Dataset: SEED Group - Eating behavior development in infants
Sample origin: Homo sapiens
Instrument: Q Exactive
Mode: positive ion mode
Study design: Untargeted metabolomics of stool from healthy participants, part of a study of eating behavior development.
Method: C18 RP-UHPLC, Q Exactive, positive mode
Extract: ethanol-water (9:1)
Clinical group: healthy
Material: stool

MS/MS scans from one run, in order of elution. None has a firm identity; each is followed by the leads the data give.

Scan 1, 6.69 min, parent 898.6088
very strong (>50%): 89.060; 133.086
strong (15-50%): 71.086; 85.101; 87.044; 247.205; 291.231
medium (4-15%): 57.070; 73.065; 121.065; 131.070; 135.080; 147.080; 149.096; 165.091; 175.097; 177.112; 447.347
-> Tentatively CCCCCCCCCc1ccc(OCCOCCOCCOCCOCCOCCOCCOCCOCCOCCOCCOCCOCCOCCOCCO)cc1 or a related isomer (C45H84O16, [M+NH4]+). Confidence 0.52.
Ranked candidates for C45H84O16 [M+NH4]+: CCCCCCCCCc1ccc(OCCOCCOCCOCCOCCOCCOCCOCCOCCOCCOCCOCCOCCOCCOCCO)cc1 39% | CCC(C)CCC(CC)c1ccc(OCCOCCOCCOCCOCCOCCOCCOCCOCCOCCOCCOCCOCCOCCOCCO)cc1 4% | other 57%
Annotated peaks: 447.347: C28H47O4+ | 291.231: C19H31O2+ | 247.205: C17H27O+ | 177.112: C8H17O4+ | 175.097: C8H15O4+ | 165.091: C10H13O2+ | 149.096: C10H13O+ | 147.080: C10H11O+ | 135.080: C9H11O+ | 131.070: C6H11O3+ | 121.065: C8H9O+ | 89.060: C4H9O2+ | 87.044: C4H7O2+ | 85.101: C6H13+ | 73.065: C4H9O+ | 71.086: C5H11+ | 57.070: C4H9+

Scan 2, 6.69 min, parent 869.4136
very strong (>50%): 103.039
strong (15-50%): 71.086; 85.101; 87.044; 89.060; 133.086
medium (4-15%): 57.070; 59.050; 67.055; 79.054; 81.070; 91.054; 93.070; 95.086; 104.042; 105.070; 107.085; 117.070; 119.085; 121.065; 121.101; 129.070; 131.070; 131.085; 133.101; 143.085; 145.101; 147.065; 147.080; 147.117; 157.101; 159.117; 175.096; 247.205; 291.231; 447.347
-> Small ions: 147.117 C11H15+, 145.101 C11H13+, 131.085 C10H11+, 129.070 C10H9+, 119.085 C9H11+, 117.070 C9H9+, 107.085 C8H11+, 105.070 C8H9+, 103.039 C4H7O3+, 95.086 C7H11+, 93.070 C7H9+, 91.054 C7H7+, 89.060 C4H9O2+, 87.044 C4H7O2+, 85.101 C6H13+, 81.070 C6H9+, 79.054 C6H7+, 71.086 C5H11+, 67.055 C5H7+, 59.050 C3H7O+, 57.070 C4H9+. Often a marker: 89.060 (polyethylene glycol unit); isomers are possible. No confident formula. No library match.

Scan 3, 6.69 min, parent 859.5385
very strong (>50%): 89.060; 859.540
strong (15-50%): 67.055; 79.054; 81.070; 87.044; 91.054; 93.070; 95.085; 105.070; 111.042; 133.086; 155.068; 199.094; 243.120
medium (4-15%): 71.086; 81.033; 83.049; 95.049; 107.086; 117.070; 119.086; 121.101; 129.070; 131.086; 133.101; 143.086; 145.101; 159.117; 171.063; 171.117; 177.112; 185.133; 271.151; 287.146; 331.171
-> Ion formula probably C43H80NaO15+. Confidence 0.64.
Ranked candidates for C43H80O15 [M+Na]+: CCCCCCCCCc1ccc(OCCOCCOCCOCCOCCOCCOCCOCCOCCOCCOCCOCCOCCOCCO)cc1 43% | other 57%
Annotated peaks: 859.540: precursor | 331.171: C14H28NaO7+ | 287.146: C12H24NaO6+ | 271.151: C12H24NaO5+ | 243.120: C10H20NaO5+ | 199.094: C8H16NaO4+ | 185.133: C14H17+ | 177.112: C8H17O4+ | 171.117: C13H15+ | 171.063: C6H12NaO4+ | 159.117: C12H15+ | 155.068: C6H12NaO3+ | 145.101: C11H13+ | 143.086: C11H11+ | 131.086: C10H11+ | 129.070: C10H9+ | 119.086: C9H11+ | 117.070: C9H9+ | 111.042: C4H8NaO2+ | 107.086: C8H11+ | 105.070: C8H9+ | 95.085: C7H11+ | 95.049: C6H7O+ | 93.070: C7H9+ | 91.054: C7H7+ | 89.060: C4H9O2+ | 87.044: C4H7O2+ | 83.049: C5H7O+ | 81.070: C6H9+ | 81.033: C5H5O+ | 79.054: C6H7+ | 71.086: C5H11+ | 67.055: C5H7+

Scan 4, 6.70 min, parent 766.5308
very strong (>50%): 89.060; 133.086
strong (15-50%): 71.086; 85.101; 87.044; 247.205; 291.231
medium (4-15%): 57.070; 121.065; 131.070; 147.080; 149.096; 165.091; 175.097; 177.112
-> Tentatively CCCCCCCCCc1ccc(OCCOCCOCCOCCOCCOCCOCCOCCOCCOCCOCCOCCO)cc1 or a related isomer (C39H72O13, [M+NH4]+). Confidence 0.52.
Ranked candidates for C39H72O13 [M+NH4]+: CCCCCCCCCc1ccc(OCCOCCOCCOCCOCCOCCOCCOCCOCCOCCOCCOCCO)cc1 33% | CCCCCCC(C)(C)c1ccc(OCCOCCOCCOCCOCCOCCOCCOCCOCCOCCOCCOCCO)cc1 4% | other 63%
Annotated peaks: 291.231: C19H31O2+ | 247.205: C17H27O+ | 177.112: C8H17O4+ | 175.097: C8H15O4+ | 165.091: C10H13O2+ | 149.096: C10H13O+ | 147.080: C10H11O+ | 131.070: C6H11O3+ | 121.065: C8H9O+ | 89.060: C4H9O2+ | 87.044: C4H7O2+ | 85.101: C6H13+ | 71.086: C5H11+ | 57.070: C4H9+

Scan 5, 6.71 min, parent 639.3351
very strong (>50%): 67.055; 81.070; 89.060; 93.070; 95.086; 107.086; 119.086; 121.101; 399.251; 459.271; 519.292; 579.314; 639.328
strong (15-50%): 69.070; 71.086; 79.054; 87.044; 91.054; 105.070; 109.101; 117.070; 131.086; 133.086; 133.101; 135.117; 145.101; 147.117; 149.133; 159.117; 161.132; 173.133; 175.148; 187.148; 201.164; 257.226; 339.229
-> Precursor loses C2H4O2 to 579.314, C6H12O6 to 459.271. Small ions: 173.133 C13H17+, 161.132 C12H17+, 159.117 C12H15+, 149.133 C11H17+, 147.117 C11H15+, 145.101 C11H13+, 135.117 C10H15+, 131.086 C10H11+, 119.086 C9H11+, 117.070 C9H9+, 109.101 C8H13+, 107.086 C8H11+, 105.070 C8H9+, 95.086 C7H11+, 93.070 C7H9+, 91.054 C7H7+, 89.060 C4H9O2+, 87.044 C4H7O2+, 81.070 C6H9+, 79.054 C6H7+, 71.086 C5H11+, 69.070 C5H9+, 67.055 C5H7+. Often a marker: 91.054 (benzyl or tropylium), 89.060 (polyethylene glycol unit); isomers are possible. Candidate ion formulas, none certain: C31H52NaO12+ 0.20. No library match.

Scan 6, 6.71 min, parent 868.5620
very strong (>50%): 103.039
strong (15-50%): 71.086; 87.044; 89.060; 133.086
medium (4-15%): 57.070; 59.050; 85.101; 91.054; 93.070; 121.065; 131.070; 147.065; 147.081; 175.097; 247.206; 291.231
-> Likely formula C43H78O16 ([M+NH4]+, ion C43H82NO16+). Confidence 0.89.
Ranked candidates for C43H78O16 [M+NH4]+: CCCCCCCCCc1ccc(OCCOCCOCCOCCOCCOCCOCCOCCOCCOCCOCCOCCOCCOCC(=O)O)cc1 44% | CCC(C)CCC(CC)c1ccc(OCCOCCOCCOCCOCCOCCOCCOCCOCCOCCOCCOCCOCCOCC(=O)O)cc1 6% | other 50%
Annotated peaks: 291.231: C19H31O2+ | 247.206: C17H27O+ | 175.097: C8H15O4+ | 147.081: C10H11O+ | 147.065: C6H11O4+ | 131.070: C6H11O3+ | 121.065: C8H9O+ | 103.039: C4H7O3+ | 93.070: C7H9+ | 91.054: C7H7+ | 89.060: C4H9O2+ | 87.044: C4H7O2+ | 85.101: C6H13+ | 71.086: C5H11+ | 59.050: C3H7O+ | 57.070: C4H9+

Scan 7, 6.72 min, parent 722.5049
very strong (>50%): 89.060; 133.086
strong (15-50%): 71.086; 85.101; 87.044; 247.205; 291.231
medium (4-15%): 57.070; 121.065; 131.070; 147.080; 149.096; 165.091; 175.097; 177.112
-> Tentatively CCCCCCCCCc1ccc(OCCOCCOCCOCCOCCOCCOCCOCCOCCOCCOCCO)cc1 or a related isomer (C37H68O12, [M+NH4]+). Likely class: Phenol ethers. Confidence 0.53.
Ranked candidates for C37H68O12 [M+NH4]+: CCCCCCCCCc1ccc(OCCOCCOCCOCCOCCOCCOCCOCCOCCOCCOCCO)cc1 37% | CCCCCCC(C)(C)c1ccc(OCCOCCOCCOCCOCCOCCOCCOCCOCCOCCOCCO)cc1 11% | CCC(C)CCC(CC)c1ccc(OCCOCCOCCOCCOCCOCCOCCOCCOCCOCCOCCO)cc1 6% | other 46%
Annotated peaks: 291.231: C19H31O2+ | 247.205: C17H27O+ | 177.112: C8H17O4+ | 175.097: C8H15O4+ | 165.091: C10H13O2+ | 149.096: C10H13O+ | 147.080: C10H11O+ | 131.070: C6H11O3+ | 121.065: C8H9O+ | 89.060: C4H9O2+ | 87.044: C4H7O2+ | 85.101: C6H13+ | 71.086: C5H11+ | 57.070: C4H9+

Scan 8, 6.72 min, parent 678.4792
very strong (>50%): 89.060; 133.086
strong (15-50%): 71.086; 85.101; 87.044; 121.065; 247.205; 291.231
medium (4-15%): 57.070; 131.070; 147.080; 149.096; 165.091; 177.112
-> Tentatively CCCCCCCCCc1ccc(OCCOCCOCCOCCOCCOCCOCCOCCOCCOCCO)cc1 or a related isomer (C35H64O11, [M+NH4]+). Likely class: Phenol ethers. Confidence 0.52.
Ranked candidates for C35H64O11 [M+NH4]+: CCCCCCCCCc1ccc(OCCOCCOCCOCCOCCOCCOCCOCCOCCOCCO)cc1 18% | CCCCCCC(C)(C)c1ccc(OCCOCCOCCOCCOCCOCCOCCOCCOCCOCCO)cc1 14% | CC(C)CC(C)CC(C)c1ccc(OCCOCCOCCOCCOCCOCCOCCOCCOCCOCCO)cc1 6% | other 62%
Annotated peaks: 291.231: C19H31O2+ | 247.205: C17H27O+ | 177.112: C8H17O4+ | 165.091: C10H13O2+ | 149.096: C10H13O+ | 147.080: C10H11O+ | 131.070: C6H11O3+ | 121.065: C8H9O+ | 89.060: C4H9O2+ | 87.044: C4H7O2+ | 85.101: C6H13+ | 71.086: C5H11+ | 57.070: C4H9+

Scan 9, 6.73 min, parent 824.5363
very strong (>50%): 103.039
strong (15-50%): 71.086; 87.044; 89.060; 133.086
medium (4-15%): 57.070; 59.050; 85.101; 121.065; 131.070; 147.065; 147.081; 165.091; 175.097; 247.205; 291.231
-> [M+NH4]+ of C41H74O15; best candidate, uncertain: CCCCCCCCCc1ccc(OCCOCCOCCOCCOCCOCCOCCOCCOCCOCCOCCOCCOCC(=O)O)cc1. Likely class: Phenol ethers. Confidence 0.64.
Ranked candidates for C41H74O15 [M+NH4]+: CCCCCCCCCc1ccc(OCCOCCOCCOCCOCCOCCOCCOCCOCCOCCOCCOCCOCC(=O)O)cc1 64% | CCC(C)CCC(CC)c1ccc(OCCOCCOCCOCCOCCOCCOCCOCCOCCOCCOCCOCCOCC(=O)O)cc1 6% | CCCCCCCCc1ccc(OCCOCCOCCOCCOCCOCCOCCOCCOCCOCCOCCOCCOCC(=O)OC)cc1 3% | other 27%
Annotated peaks: 291.231: C19H31O2+ | 247.205: C17H27O+ | 175.097: C8H15O4+ | 165.091: C10H13O2+ | 147.081: C10H11O+ | 147.065: C6H11O4+ | 131.070: C6H11O3+ | 121.065: C8H9O+ | 103.039: C4H7O3+ | 89.060: C4H9O2+ | 87.044: C4H7O2+ | 85.101: C6H13+ | 71.086: C5H11+ | 59.050: C3H7O+ | 57.070: C4H9+

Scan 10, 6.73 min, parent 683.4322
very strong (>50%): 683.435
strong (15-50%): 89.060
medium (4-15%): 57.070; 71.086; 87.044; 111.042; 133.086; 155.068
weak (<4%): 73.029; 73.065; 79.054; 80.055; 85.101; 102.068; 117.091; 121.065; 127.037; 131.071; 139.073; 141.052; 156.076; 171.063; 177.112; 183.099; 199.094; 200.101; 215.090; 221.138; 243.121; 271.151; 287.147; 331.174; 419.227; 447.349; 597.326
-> Likely formula C35H64O11 ([M+Na]+, ion C35H64NaO11+). Confidence 0.80.
Ranked candidates for C35H64O11 [M+Na]+: CCCCCCC(C)(C)c1ccc(OCCOCCOCCOCCOCCOCCOCCOCCOCCOCCO)cc1 13% | CCCCCCCCCc1ccc(OCCOCCOCCOCCOCCOCCOCCOCCOCCOCCO)cc1 8% | other 79%
Annotated peaks: 683.435: precursor | 597.326: C29H50NaO11+ loss of C6H14 | 447.349: C28H47O4+ | 287.147: C12H24NaO6+ | 271.151: C12H24NaO5+ | 243.121: C10H20NaO5+ | 221.138: C10H21O5+ | 215.090: C8H16NaO5+ | 199.094: C8H16NaO4+ | 183.099: C8H16NaO3+ | 177.112: C8H17O4+ | 171.063: C6H12NaO4+ | 155.068: C6H12NaO3+ | 141.052: C5H10NaO3+ | 139.073: C6H12NaO2+ | 131.071: C6H11O3+ | 127.037: C4H8NaO3+ | 121.065: C8H9O+ | 117.091: C6H13O2+ | 111.042: C4H8NaO2+ | 89.060: C4H9O2+ | 87.044: C4H7O2+ | 85.101: C6H13+ | 79.054: C6H7+ | 73.065: C4H9O+ | 73.029: C3H5O2+ | 71.086: C5H11+ | 57.070: C4H9+

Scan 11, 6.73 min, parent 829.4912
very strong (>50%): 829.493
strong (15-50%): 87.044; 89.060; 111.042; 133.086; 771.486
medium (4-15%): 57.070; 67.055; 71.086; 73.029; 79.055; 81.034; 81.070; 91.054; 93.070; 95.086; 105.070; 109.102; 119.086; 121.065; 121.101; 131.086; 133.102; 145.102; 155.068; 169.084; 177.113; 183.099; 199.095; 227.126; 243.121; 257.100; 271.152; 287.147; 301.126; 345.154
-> [M+Na]+ of C41H74O15; best candidate, uncertain: CCCCCCCCCc1ccc(OCCOCCOCCOCCOCCOCCOCCOCCOCCOCCOCCOCCOCC(=O)O)cc1. This ion alone may not settle the call. Confidence 0.59.
Annotated peaks: 829.493: precursor | 345.154: C16H25O8+ | 301.126: C12H22NaO7+ | 287.147: C12H24NaO6+ | 271.152: C12H24NaO5+ | 257.100: C10H18NaO6+ | 243.121: C10H20NaO5+ | 227.126: C10H20NaO4+ | 199.095: C8H16NaO4+ | 183.099: C8H16NaO3+ | 177.113: C8H17O4+ | 169.084: C7H14NaO3+ | 155.068: C6H12NaO3+ | 145.102: C11H13+ | 131.086: C10H11+ | 121.065: C8H9O+ | 119.086: C9H11+ | 111.042: C4H8NaO2+ | 109.102: C8H13+ | 105.070: C8H9+ | 95.086: C7H11+ | 93.070: C7H9+ | 91.054: C7H7+ | 89.060: C4H9O2+ | 87.044: C4H7O2+ | 81.070: C6H9+ | 81.034: C5H5O+ | 79.055: C6H7+ | 73.029: C3H5O2+ | 71.086: C5H11+ | 67.055: C5H7+ | 57.070: C4H9+

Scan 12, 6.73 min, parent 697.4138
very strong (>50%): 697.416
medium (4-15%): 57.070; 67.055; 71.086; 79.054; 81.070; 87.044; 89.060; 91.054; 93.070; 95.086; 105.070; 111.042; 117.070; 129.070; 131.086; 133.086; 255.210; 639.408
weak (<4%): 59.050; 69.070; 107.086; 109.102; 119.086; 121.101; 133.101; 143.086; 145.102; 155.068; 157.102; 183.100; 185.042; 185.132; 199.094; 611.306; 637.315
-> [M+Na]+ of C35H62O12; best candidate, uncertain: CCCCCCCCCc1ccc(OCCOCCOCCOCCOCCOCCOCCOCCOCCOCC(=O)O)cc1. Confidence 0.57.
Ranked candidates for C35H62O12 [M+Na]+: CCCCCCCCCc1ccc(OCCOCCOCCOCCOCCOCCOCCOCCOCCOCC(=O)O)cc1 57% | other 43%
Annotated peaks: 697.416: precursor | 611.306: C29H48NaO12+ loss of C6H14 | 255.210: C19H27+ | 199.094: C8H16NaO4+ | 185.132: C14H17+ | 185.042: C6H10NaO5+ | 183.100: C8H16NaO3+ | 157.102: C12H13+ | 155.068: C6H12NaO3+ | 145.102: C11H13+ | 143.086: C11H11+ | 131.086: C10H11+ | 129.070: C10H9+ | 119.086: C9H11+ | 117.070: C9H9+ | 111.042: C4H8NaO2+ | 109.102: C8H13+ | 107.086: C8H11+ | 105.070: C8H9+ | 95.086: C7H11+ | 93.070: C7H9+ | 91.054: C7H7+ | 89.060: C4H9O2+ | 87.044: C4H7O2+ | 81.070: C6H9+ | 79.054: C6H7+ | 71.086: C5H11+ | 69.070: C5H9+ | 67.055: C5H7+ | 59.050: C3H7O+ | 57.070: C4H9+

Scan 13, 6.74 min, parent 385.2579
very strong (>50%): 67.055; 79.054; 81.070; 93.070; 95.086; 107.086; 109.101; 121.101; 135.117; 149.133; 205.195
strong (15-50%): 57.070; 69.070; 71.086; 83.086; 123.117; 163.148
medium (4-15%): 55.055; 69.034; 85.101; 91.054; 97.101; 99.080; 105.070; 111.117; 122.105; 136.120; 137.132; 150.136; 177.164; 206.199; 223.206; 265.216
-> Likely formula C21H36O6 ([M+H]+, ion C21H37O6+). Confidence 0.85.
Annotated peaks: 265.216: C17H29O2+ | 223.206: C15H27O+ | 205.195: C15H25+ | 177.164: C13H21+ | 163.148: C12H19+ | 149.133: C11H17+ | 137.132: C10H17+ | 135.117: C10H15+ | 123.117: C9H15+ | 111.117: C8H15+ | 109.101: C8H13+ | 107.086: C8H11+ | 105.070: C8H9+ | 99.080: C6H11O+ | 97.101: C7H13+ | 95.086: C7H11+ | 93.070: C7H9+ | 91.054: C7H7+ | 85.101: C6H13+ | 83.086: C6H11+ | 81.070: C6H9+ | 79.054: C6H7+ | 71.086: C5H11+ | 69.070: C5H9+ | 69.034: C4H5O+ | 67.055: C5H7+ | 57.070: C4H9+ | 55.055: C4H7+

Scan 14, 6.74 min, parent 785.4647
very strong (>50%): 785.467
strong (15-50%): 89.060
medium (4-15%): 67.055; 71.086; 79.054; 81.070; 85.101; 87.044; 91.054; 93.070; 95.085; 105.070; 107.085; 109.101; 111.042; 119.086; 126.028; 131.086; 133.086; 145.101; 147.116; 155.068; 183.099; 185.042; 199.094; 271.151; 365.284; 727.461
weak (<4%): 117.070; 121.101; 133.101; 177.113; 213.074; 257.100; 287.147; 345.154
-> Tentatively CCCCCCCCCc1ccc(OCCOCCOCCOCCOCCOCCOCCOCCOCCOCCOCCOCC(=O)O)cc1 or a related isomer (C39H70O14, [M+Na]+). This ion alone may not settle the call. Confidence 0.52.
Annotated peaks: 785.467: precursor | 365.284: C26H37O+ | 287.147: C12H24NaO6+ | 271.151: C12H24NaO5+ | 257.100: C10H18NaO6+ | 213.074: C8H14NaO5+ | 199.094: C8H16NaO4+ | 185.042: C6H10NaO5+ | 183.099: C8H16NaO3+ | 177.113: C8H17O4+ | 155.068: C6H12NaO3+ | 147.116: C11H15+ | 145.101: C11H13+ | 131.086: C10H11+ | 119.086: C9H11+ | 117.070: C9H9+ | 111.042: C4H8NaO2+ | 109.101: C8H13+ | 107.085: C8H11+ | 105.070: C8H9+ | 95.085: C7H11+ | 93.070: C7H9+ | 91.054: C7H7+ | 89.060: C4H9O2+ | 87.044: C4H7O2+ | 85.101: C6H13+ | 81.070: C6H9+ | 79.054: C6H7+ | 71.086: C5H11+ | 67.055: C5H7+

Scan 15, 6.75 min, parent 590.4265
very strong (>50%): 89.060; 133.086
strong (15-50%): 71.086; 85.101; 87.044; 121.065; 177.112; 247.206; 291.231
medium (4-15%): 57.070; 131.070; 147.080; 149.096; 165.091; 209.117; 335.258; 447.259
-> Tentatively CCCCCCCCCc1ccc(OCCOCCOCCOCCOCCOCCOCCOCCO)cc1 or a related isomer (C31H56O9, [M+NH4]+). Likely class: Phenol ethers. Confidence 0.52.
Ranked candidates for C31H56O9 [M+NH4]+: CCCCCCCCCc1ccc(OCCOCCOCCOCCOCCOCCOCCOCCO)cc1 30% | CCCCCCC(C)(C)c1ccc(OCCOCCOCCOCCOCCOCCOCCOCCO)cc1 20% | other 50%
Annotated peaks: 447.259: C22H39O9+ | 291.231: C19H31O2+ | 247.206: C17H27O+ | 209.117: C12H17O3+ | 165.091: C10H13O2+ | 149.096: C10H13O+ | 147.080: C10H11O+ | 131.070: C6H11O3+ | 121.065: C8H9O+ | 87.044: C4H7O2+ | 85.101: C6H13+ | 71.086: C5H11+ | 57.070: C4H9+

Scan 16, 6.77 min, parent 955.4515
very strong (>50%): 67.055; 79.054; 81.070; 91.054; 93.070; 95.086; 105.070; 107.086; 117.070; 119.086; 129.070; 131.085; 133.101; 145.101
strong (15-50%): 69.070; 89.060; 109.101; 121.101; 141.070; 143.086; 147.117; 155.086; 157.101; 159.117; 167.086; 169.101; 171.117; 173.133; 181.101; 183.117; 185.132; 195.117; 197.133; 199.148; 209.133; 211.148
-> Small ions: 173.133 C13H17+, 171.117 C13H15+, 169.101 C13H13+, 159.117 C12H15+, 157.101 C12H13+, 155.086 C12H11+, 147.117 C11H15+, 145.101 C11H13+, 143.086 C11H11+, 141.070 C11H9+, 131.085 C10H11+, 129.070 C10H9+, 119.086 C9H11+, 117.070 C9H9+, 109.101 C8H13+, 107.086 C8H11+, 105.070 C8H9+, 95.086 C7H11+, 93.070 C7H9+, 91.054 C7H7+, 89.060 C4H9O2+, 81.070 C6H9+, 79.054 C6H7+, 69.070 C5H9+, 67.055 C5H7+. Often a marker: 91.054 (benzyl or tropylium), 89.060 (polyethylene glycol unit); isomers are possible. No confident formula. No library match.
